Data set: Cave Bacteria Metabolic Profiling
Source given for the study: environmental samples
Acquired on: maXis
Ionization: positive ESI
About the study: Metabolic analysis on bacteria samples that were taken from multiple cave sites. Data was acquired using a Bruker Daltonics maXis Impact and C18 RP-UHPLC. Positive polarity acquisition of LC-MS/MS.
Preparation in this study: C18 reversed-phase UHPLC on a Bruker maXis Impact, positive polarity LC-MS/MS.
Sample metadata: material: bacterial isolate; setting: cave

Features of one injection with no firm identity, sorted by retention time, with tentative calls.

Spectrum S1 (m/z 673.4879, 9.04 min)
large (above 25% of base peak) | 532.4689 [C32H63NNaO3+] / 533.4728 / 630.4463 [C32H66NNaO7P+ (C2H5N lost)] / 631.4489 / 673.4852 [precursor]
small (below 25%) | 120.9652 / 145.9982 [C2H6NNaO3P+] / 164.0082 [C2H8NNaO4P+] / 165.0103 / 510.4862 / 534.4746 / 535.4677 / 550.4777 / 551.4791 / 632.4486
Interpretation: Probably PE-Cer 32:0;O3, C34H71N2O7P, as [M+Na]+.

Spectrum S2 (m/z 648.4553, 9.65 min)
large (above 25% of base peak) | 507.4388 [C32H59O4+] / 508.4415
small (below 25%) | 77.0389 [C6H5+] / 83.0853 [C6H11+] / 95.0845 [C7H11+] / 109.0962 / 137.1319 [C10H17+] / 149.1288 / 151.1455 / 184.8937 / 219.1640 / 235.1352 / 236.1342 / 237.2215 [C16H29O+] / 240.2312 [C15H30NO+] / 260.1215 / 263.1348 / 271.2270 [C16H31O3+] / 280.2633 [C18H34NO+] / 282.1493 / 335.9982 / 481.2624 / 505.2457 / 509.4478 / 510.4910 [C32H64NO3+] / 511.4694 / 645.4956 / 646.4857
Interpretation: C34H67NO8P+; most likely C34H66NO8P as [M+H]+. No structure assigned. Likely class: Glycerophospholipids.

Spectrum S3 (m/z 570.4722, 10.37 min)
large (above 25% of base peak) | 135.1165 [C10H15+] / 149.1332 [C11H17+] / 219.2115 [C16H27+] / 237.2197 [C16H29O+] / 312.2525 [C18H34NO3+] / 313.2585
small (below 25%) | 83.0867 [C6H11+] / 95.0852 [C7H11+] / 97.1030 [C7H13+] / 111.1163 [C8H15+] / 113.1285 / 121.0993 / 122.1031 / 123.1152 [C9H15+] / 136.1261 / 139.1169 / 156.1420 / 175.0743 [C11H11O2+] / 188.9991 / 190.1212 [C12H16NO+] / 220.2341 / 238.2290 / 269.0938 / 294.2401 [C18H32NO2+] / 307.0871 / 326.2653 / 330.2574 / 356.2132
Interpretation: Best ion formula, uncertain: C33H64NO6+.

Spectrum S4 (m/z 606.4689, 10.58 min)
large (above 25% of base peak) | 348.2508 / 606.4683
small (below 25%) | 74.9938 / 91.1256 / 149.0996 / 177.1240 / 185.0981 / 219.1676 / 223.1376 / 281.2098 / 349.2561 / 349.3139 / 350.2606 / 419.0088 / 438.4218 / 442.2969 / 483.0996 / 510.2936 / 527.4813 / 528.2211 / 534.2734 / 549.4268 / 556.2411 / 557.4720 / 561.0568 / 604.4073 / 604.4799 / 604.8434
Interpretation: Best ion formula, uncertain: C34H65NNaO6+. Another ion of the same compound would help confirm this.
